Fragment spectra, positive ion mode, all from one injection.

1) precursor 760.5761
major [> 33 %]: 133.0858 [C6H13O3+], 89.0596 [C4H9O2+]. moderate [8–33 %]: 177.1120 [C8H17O4+], 117.0908 [C6H13O2+], 87.0440 [C4H7O2+], 85.1011 [C6H13+], 73.0647 [C4H9O+], 71.0855 [C5H11+], 57.0701 [C4H9+]. minor [≤ 8 %]: 743.5541, 547.3347, 329.3040, 285.2783 [C18H37O2+], 227.1269, 221.1382 [C10H21O5+], 134.0888, 131.0703, 130.0862, 111.1167, 107.0703, 99.1168, 97.1012 [C7H13+], 95.0857, 90.0628, 83.0854 [C6H11+], 69.0700, 59.0494.
Assignment: Tentatively CCCCCCCCCCCCCCOCCOCCOCCOCCOCCOCCOCCOCCOCCOCCOCCOCCO or a related isomer (C38H78O13, [M+NH4]+). Likely class: Organooxygen compounds. Eluted at 8.0 min.
Possible structures for C38H78O13 [M+NH4]+ (probability): 0.52 CCCCCCCCCCCCCCOCCOCCOCCOCCOCCOCCOCCOCCOCCOCCOCCOCCO; 0.48 other

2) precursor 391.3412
major [> 33 %]: 195.1226 [C8H19O5+ (C14H28 lost)], 133.0858, 89.0596. moderate [8–33 %]: 177.1119, 151.0963 [C6H15O4+], 149.0232, 107.0702 [C4H11O3+], 71.0855 [C5H11+]. minor [≤ 8 %]: 196.1261, 167.0337, 130.0861, 90.0629, 85.1011, 57.0701 [C4H9+].
Assignment: Likely 2-[2-[2-(2-tetradecoxyethoxy)ethoxy]ethoxy]ethanol, CCCCCCCCCCCCCCOCCOCCOCCOCCO or a close isomer (C22H46O5, [M+H]+). Likely class: Organooxygen compounds. Eluted at 8.0 min.
Possible structures for C22H46O5 [M+H]+ (probability): 0.71 2-[2-[2-(2-tetradecoxyethoxy)ethoxy]ethoxy]ethanol, CCCCCCCCCCCCCCOCCOCCOCCOCCO; 0.29 other

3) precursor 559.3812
major [> 33 %]: 559.3792 [C28H56NaO9+ (precursor)]. moderate [8–33 %]: 501.3758 [C26H54NaO7+ (C2H2O2 lost)]. minor [≤ 8 %]: 502.3779, 485.3459, 439.3377 [C24H48NaO5+ (C4H8O4 lost)], 363.1627 [C14H28NaO9+ (C14H28 lost)], 261.1456, 192.1821, 191.1790 [C14H23+], 125.0960 [C8H13O+], 119.0852 [C9H11+], 109.1010 [C8H13+], 107.0853 [C8H11+], 97.1012 [C7H13+], 95.0854 [C7H11+], 93.0697 [C7H9+], 89.0596 [C4H9O2+], 87.0440 [C4H7O2+], 85.1010 [C6H13+], 83.0854 [C6H11+], 81.0697 [C6H9+], 71.0855 [C5H11+], 69.9876, 69.0699 [C5H9+], 57.0700 [C4H9+].
Assignment: C28H56NaO9+; most likely C28H56O9 as [M+Na]+. No structure assigned. Another ion of the same compound would help confirm this. Eluted at 8.0 min.

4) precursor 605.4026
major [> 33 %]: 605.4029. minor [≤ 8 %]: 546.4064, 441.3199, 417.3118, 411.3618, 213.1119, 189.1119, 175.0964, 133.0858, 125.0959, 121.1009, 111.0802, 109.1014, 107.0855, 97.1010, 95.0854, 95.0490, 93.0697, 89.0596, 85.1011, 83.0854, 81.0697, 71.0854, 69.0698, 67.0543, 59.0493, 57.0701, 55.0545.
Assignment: Fragments with one fitting formula: 133.0858 C6H13O3+, 125.0959 C8H13O+, 121.1009 C9H13+, 111.0802 C7H11O+, 109.1014 C8H13+, 107.0855 C8H11+, 97.1010 C7H13+, 95.0854 C7H11+, 95.0490 C6H7O+, 93.0697 C7H9+, 89.0596 C4H9O2+, 85.1011 C6H13+, 83.0854 C6H11+, 81.0697 C6H9+, 71.0854 C5H11+, 69.0698 C5H9+, 67.0543 C5H7+, 59.0493 C3H7O+, 57.0701 C4H9+, 55.0545 C4H7+. Formula candidates: C35H57O8+ (score 0.29, explains 95%); C33H58NaO8+ (score 0.17, explains 95%). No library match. Eluted at 8.0 min.

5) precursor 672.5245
major [> 33 %]: 133.0858 [C6H13O3+], 89.0596 [C4H9O2+]. moderate [8–33 %]: 177.1120 [C8H17O4+], 87.0440 [C4H7O2+], 85.1011 [C6H13+], 71.0855 [C5H11+], 57.0701 [C4H9+]. minor [≤ 8 %]: 672.5283 [C34H74NO11+ (precursor)], 655.4984 [C34H71O11+ (NH3 lost)], 459.2794 [C20H43O11+], 329.3051, 285.2787 [C18H37O2+], 283.1748, 221.1380, 134.0891, 131.0701, 130.0861, 117.0909 [C6H13O2+], 111.1168, 107.0703, 99.1167, 97.1012 [C7H13+], 90.0630, 83.0854, 73.0648 [C4H9O+], 69.0699.
Assignment: Tentatively CCCCCCCCCCCCCCOCCOCCOCCOCCOCCOCCOCCOCCOCCOCCO or a related isomer (C34H70O11, [M+NH4]+). Likely class: Organooxygen compounds. Eluted at 8.0 min.
Possible structures for C34H70O11 [M+NH4]+ (probability): 0.59 CCCCCCCCCCCCCCOCCOCCOCCOCCOCCOCCOCCOCCOCCOCCO; 0.41 other

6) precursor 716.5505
major [> 33 %]: 133.0858 [C6H13O3+], 89.0596 [C4H9O2+]. moderate [8–33 %]: 177.1120 [C8H17O4+], 87.0440 [C4H7O2+], 85.1011 [C6H13+], 71.0855 [C5H11+], 57.0701 [C4H9+]. minor [≤ 8 %]: 699.5250 [C36H75O12+ (NH3 lost)], 503.3056 [C22H47O12+], 329.3042, 285.2785 [C18H37O2+], 283.1750, 227.1274, 221.1382 [C10H21O5+], 189.1121, 175.0964, 131.0702, 130.0862, 117.0908 [C6H13O2+], 111.1167, 107.0702, 99.1169, 97.1011 [C7H13+], 90.0629, 83.0855, 73.0647 [C4H9O+], 69.0699, 59.0494.
Assignment: Tentatively CCCCCCCCCCCCCCOCCOCCOCCOCCOCCOCCOCCOCCOCCOCCOCCO or a related isomer (C36H74O12, [M+NH4]+). Likely class: Organooxygen compounds. Eluted at 8.0 min.
Possible structures for C36H74O12 [M+NH4]+ (probability): 0.55 CCCCCCCCCCCCCCOCCOCCOCCOCCOCCOCCOCCOCCOCCOCCOCCO; 0.45 other

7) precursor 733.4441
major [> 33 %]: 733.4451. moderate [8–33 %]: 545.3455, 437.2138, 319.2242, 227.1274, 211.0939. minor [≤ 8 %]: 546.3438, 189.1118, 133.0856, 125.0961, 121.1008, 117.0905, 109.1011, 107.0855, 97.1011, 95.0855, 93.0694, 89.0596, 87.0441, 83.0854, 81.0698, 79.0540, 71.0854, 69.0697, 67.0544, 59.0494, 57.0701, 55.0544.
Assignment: Fragments with one fitting formula: 133.0856 C6H13O3+, 125.0961 C8H13O+, 121.1008 C9H13+, 109.1011 C8H13+, 107.0855 C8H11+, 97.1011 C7H13+, 95.0855 C7H11+, 93.0694 C7H9+, 89.0596 C4H9O2+, 87.0441 C4H7O2+, 83.0854 C6H11+, 81.0698 C6H9+, 79.0540 C6H7+, 71.0854 C5H11+, 69.0697 C5H9+, 67.0544 C5H7+, 59.0494 C3H7O+, 57.0701 C4H9+, 55.0544 C4H7+. Formula: undetermined. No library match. Eluted at 8.0 min.

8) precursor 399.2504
major [> 33 %]: 299.1615 [C12H28O6P+ (piece *OP(=O)(OCCOCCCC)OCCOCCCC)], 199.0729 [C6H16O5P+], 101.0961 [C6H13O+ (piece *CCOCCCC)], 57.0701 [C4H9+ (piece *CCCC)]. moderate [8–33 %]: 399.2448, 143.0103 [C2H8O5P+], 109.1011 [C8H13+], 98.9841 [H4O4P+], 83.0855 [C6H11+], 55.0545 [C4H7+]. minor [≤ 8 %]: 372.2073, 311.2936, 300.1653, 227.1274, 200.0767, 189.1119 [C9H17O4+], 173.1171, 142.1225, 125.0960 [C8H13O+], 124.9998 [C2H6O4P+], 107.0858, 97.1012 [C7H13+], 97.0647, 95.0854 [C7H11+], 81.0698 [C6H9+], 71.0855, 67.0543 [C5H7+], 59.0494 [C3H7O+].
Assignment: Likely Tri(butoxyethyl)phosphate, CCCCOCCOP(=O)(OCCOCCCC)OCCOCCCC (C18H39O7P, [M+H]+). Likely class: Organic phosphoric acids and derivatives. Eluted at 8.0 min.
Possible structures for C18H39O7P [M+H]+ (probability): 0.78 Tri(butoxyethyl)phosphate, CCCCOCCOP(=O)(OCCOCCCC)OCCOCCCC; 0.22 other

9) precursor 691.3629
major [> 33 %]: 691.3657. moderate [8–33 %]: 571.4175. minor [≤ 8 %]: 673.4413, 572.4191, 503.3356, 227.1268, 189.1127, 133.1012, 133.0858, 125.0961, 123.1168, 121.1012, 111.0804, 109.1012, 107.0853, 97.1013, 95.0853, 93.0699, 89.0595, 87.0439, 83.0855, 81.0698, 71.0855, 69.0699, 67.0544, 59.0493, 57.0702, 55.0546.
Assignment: Fragments with one fitting formula: 133.1012 C10H13+, 133.0858 C6H13O3+, 125.0961 C8H13O+, 123.1168 C9H15+, 121.1012 C9H13+, 111.0804 C7H11O+, 109.1012 C8H13+, 107.0853 C8H11+, 97.1013 C7H13+, 95.0853 C7H11+, 93.0699 C7H9+, 89.0595 C4H9O2+, 87.0439 C4H7O2+, 83.0855 C6H11+, 81.0698 C6H9+, 71.0855 C5H11+, 69.0699 C5H9+, 67.0544 C5H7+, 59.0493 C3H7O+, 57.0702 C4H9+, 55.0546 C4H7+. Formula: undetermined. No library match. Eluted at 8.0 min.

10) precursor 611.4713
major [> 33 %]: 133.0858 [C6H13O3+], 89.0596 [C4H9O2+]. moderate [8–33 %]: 283.2628 [C18H35O2+], 177.1120 [C8H17O4+], 130.0862, 87.0440 [C4H7O2+], 85.1011 [C6H13+], 71.0855 [C5H11+], 57.0702 [C4H9+]. minor [≤ 8 %]: 327.1999, 283.1756, 269.2481, 131.0702, 129.0545 [C6H9O3+], 125.0959, 117.0910 [C6H13O2+], 111.1168, 109.1010 [C8H13+], 107.0851, 99.1167, 97.1011 [C7H13+], 95.0855 [C7H11+], 83.0855 [C6H11+], 81.0699 [C6H9+], 73.0647 [C4H9O+], 69.0698 [C5H9+], 67.0543, 59.0493.
Assignment: Tentatively CCCCCCCCCCCCCCOCCOCCOCCOCCOCCOCCOCCOCCOCCO or a related isomer (C32H66O10, [M+H]+). Likely class: Organooxygen compounds. Eluted at 8.1 min.
Possible structures for C32H66O10 [M+H]+ (probability): 0.54 CCCCCCCCCCCCCCOCCOCCOCCOCCOCCOCCOCCOCCOCCO; 0.46 other

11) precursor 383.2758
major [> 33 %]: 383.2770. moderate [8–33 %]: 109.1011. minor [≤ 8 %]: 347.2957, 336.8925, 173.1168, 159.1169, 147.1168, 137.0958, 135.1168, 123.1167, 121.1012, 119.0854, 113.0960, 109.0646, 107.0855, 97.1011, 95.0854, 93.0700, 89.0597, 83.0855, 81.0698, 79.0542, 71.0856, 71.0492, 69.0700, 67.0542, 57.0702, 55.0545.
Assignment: Fragments with one fitting formula: 173.1168 C9H17O3+, 159.1169 C12H15+, 147.1168 C11H15+, 137.0958 C9H13O+, 135.1168 C10H15+, 123.1167 C9H15+, 121.1012 C9H13+, 119.0854 C9H11+, 113.0960 C7H13O+, 109.1011 C8H13+, 109.0646 C7H9O+, 107.0855 C8H11+, 97.1011 C7H13+, 95.0854 C7H11+, 93.0700 C7H9+, 89.0597 C4H9O2+, 83.0855 C6H11+, 81.0698 C6H9+, 79.0542 C6H7+, 71.0856 C5H11+, 71.0492 C4H7O+, 69.0700 C5H9+, 67.0542 C5H7+, 57.0702 C4H9+, 55.0545 C4H7+. Formula: undetermined. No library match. Eluted at 8.1 min.

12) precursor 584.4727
major [> 33 %]: 133.0858 [C6H13O3+], 89.0596 [C4H9O2+]. moderate [8–33 %]: 567.4457 [C30H63O9+ (NH3 lost)], 371.2271 [C16H35O9+], 177.1120 [C8H17O4+], 85.1011 [C6H13+], 71.0855 [C5H11+], 57.0701 [C4H9+]. minor [≤ 8 %]: 584.4730 [C30H66NO9+ (precursor)], 329.3046, 327.2009, 285.2785 [C18H37O2+], 283.1747, 221.1381, 134.0890, 130.0862, 117.0909 [C6H13O2+], 111.1169, 107.0703, 99.1168, 97.1012 [C7H13+], 90.0630, 87.0440 [C4H7O2+], 83.0854, 73.0648 [C4H9O+], 69.0699.
Assignment: Tentatively CCCCCCCCCCCCCCOCCOCCOCCOCCOCCOCCOCCOCCO or a related isomer (C30H62O9, [M+NH4]+). Likely class: Organooxygen compounds. Eluted at 8.1 min.
Possible structures for C30H62O9 [M+NH4]+ (probability): 0.56 CCCCCCCCCCCCCCOCCOCCOCCOCCOCCOCCOCCOCCO; 0.44 other

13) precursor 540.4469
major [> 33 %]: 133.0858, 89.0596. moderate [8–33 %]: 523.4202 [C28H59O8+ (NH3 lost)], 327.2010 [C14H31O8+], 177.1120, 85.1011 [C6H13+], 71.0855 [C5H11+], 57.0701 [C4H9+]. minor [≤ 8 %]: 540.4500 [C28H62NO8+ (precursor)], 524.4225, 329.3046, 285.2784 [C18H37O2+], 283.1747, 239.1485, 221.1381, 130.0862, 117.0909, 111.1168, 107.0702, 99.1166, 97.1011 [C7H13+], 87.0440, 83.0854, 73.0648 [C4H9O+], 69.0700.
Assignment: Tentatively CCCCCCCCCCCCCCOCCOCCOCCOCCOCCOCCOCCO or a related isomer (C28H58O8, [M+NH4]+). Likely class: Organooxygen compounds. Eluted at 8.1 min.
Possible structures for C28H58O8 [M+NH4]+ (probability): 0.58 CCCCCCCCCCCCCCOCCOCCOCCOCCOCCOCCOCCO; 0.42 other

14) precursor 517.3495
major [> 33 %]: 517.3516 [C26H54KO7+ (precursor)]. minor [≤ 8 %]: 499.3634, 481.3514, 313.2742 [C19H37O3+], 227.1278 [C12H19O4+], 209.1170 [C12H17O3+], 207.1019, 149.0961 [C10H13O+], 125.0960 [C8H13O+], 125.0599 [C7H9O2+], 123.0803 [C8H11O+], 109.1013 [C8H13+], 109.0648 [C7H9O+], 99.0439 [C5H7O2+], 97.1012 [C7H13+], 95.0855 [C7H11+], 95.0491 [C6H7O+], 93.0698 [C7H9+], 89.0596, 87.0439 [C4H7O2+], 85.1012 [C6H13+], 83.0854 [C6H11+], 81.0698 [C6H9+], 71.0855 [C5H11+], 69.0699 [C5H9+], 67.0543 [C5H7+], 59.0494 [C3H7O+], 57.0702 [C4H9+].
Assignment: Tentatively 3,6,9,12,15,18-Hexaoxadotriacontan-1-ol, CCCCCCCCCCCCCCOCCOCCOCCOCCOCCOCCO or a related isomer (C26H54O7, [M+K]+). Likely class: Organooxygen compounds. Another ion of the same compound would help confirm this. Eluted at 8.1 min.

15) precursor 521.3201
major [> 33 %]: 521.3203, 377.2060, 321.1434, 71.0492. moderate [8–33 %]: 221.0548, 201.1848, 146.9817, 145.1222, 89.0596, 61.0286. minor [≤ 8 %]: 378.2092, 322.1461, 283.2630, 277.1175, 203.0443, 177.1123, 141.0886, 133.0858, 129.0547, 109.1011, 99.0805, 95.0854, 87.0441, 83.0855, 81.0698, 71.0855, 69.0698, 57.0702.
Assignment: Fragments with one fitting formula: 145.1222 C8H17O2+, 133.0858 C6H13O3+, 89.0596 C4H9O2+, 71.0492 C4H7O+, 61.0286 C2H5O2+, 57.0702 C4H9+. Formula: undetermined. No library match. Eluted at 8.1 min.

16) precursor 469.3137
major [> 33 %]: 469.3127 [C24H46NaO7+ (precursor)]. moderate [8–33 %]: 313.2733 [C19H37O3+ (C5H9NaO4 lost)], 97.0648 [C6H9O+]. minor [≤ 8 %]: 409.3473, 327.2893 [C20H39O3+ (C4H7NaO4 lost)], 314.2774, 203.1799 [C15H23+], 139.0752 [C8H11O2+], 137.1325 [C10H17+], 135.1166 [C10H15+], 123.1166 [C9H15+], 121.1012 [C9H13+], 111.0804 [C7H11O+], 109.1011 [C8H13+], 107.0854 [C8H11+], 97.1011 [C7H13+], 95.0855 [C7H11+], 93.0697 [C7H9+], 89.0596, 87.0440 [C4H7O2+], 85.1012 [C6H13+], 83.0854 [C6H11+], 81.0699 [C6H9+], 71.0855 [C5H11+], 69.0699 [C5H9+], 67.0544 [C5H7+], 57.0701 [C4H9+], 55.0181 [C3H3O+].
Assignment: Ion formula probably C24H46NaO7+. Eluted at 8.1 min.

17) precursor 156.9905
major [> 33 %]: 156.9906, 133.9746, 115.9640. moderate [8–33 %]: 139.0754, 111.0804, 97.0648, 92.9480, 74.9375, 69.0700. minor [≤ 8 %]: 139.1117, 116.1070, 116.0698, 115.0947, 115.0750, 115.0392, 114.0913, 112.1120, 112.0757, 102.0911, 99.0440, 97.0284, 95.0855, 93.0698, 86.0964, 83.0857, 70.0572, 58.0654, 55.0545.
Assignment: Formula: undetermined. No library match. Eluted at 8.1 min.

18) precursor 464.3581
major [> 33 %]: 171.1378 [C10H19O2+ (piece *CCOC(=O)C(CC)CCCC)]. moderate [8–33 %]: 384.3162, 57.0701 [C4H9+ (piece *CCCC)]. minor [≤ 8 %]: 383.3133, 172.1413, 89.0597, 71.0855.
Assignment: Likely Tetraethylene glycol di(2-ethylhexanoate), CCCCC(CC)C(=O)OCCOCCOCCOCCOC(=O)C(CC)CCCC (C24H46O7, [M+NH4]+). Likely class: Fatty Acyls. Eluted at 8.1 min.
Possible structures for C24H46O7 [M+NH4]+ (probability): 0.88 Tetraethylene glycol di(2-ethylhexanoate), CCCCC(CC)C(=O)OCCOCCOCCOCCOC(=O)C(CC)CCCC; 0.12 other

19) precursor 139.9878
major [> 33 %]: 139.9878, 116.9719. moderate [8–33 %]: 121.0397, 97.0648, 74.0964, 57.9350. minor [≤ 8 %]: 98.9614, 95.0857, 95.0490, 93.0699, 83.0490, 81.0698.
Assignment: Reads as inorganic or metal-containing ion. This scan alone may not settle the call. Eluted at 8.1 min.

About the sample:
Source given for the study: built environment
Instrument: Q Exactive
Surface location: floor_addIfOfficeOrLab
Extract: 50% ethanol
Method: C18 positive ESI Q Exactive Plus
Material: metal surface swab
Setting: teaching building
Project: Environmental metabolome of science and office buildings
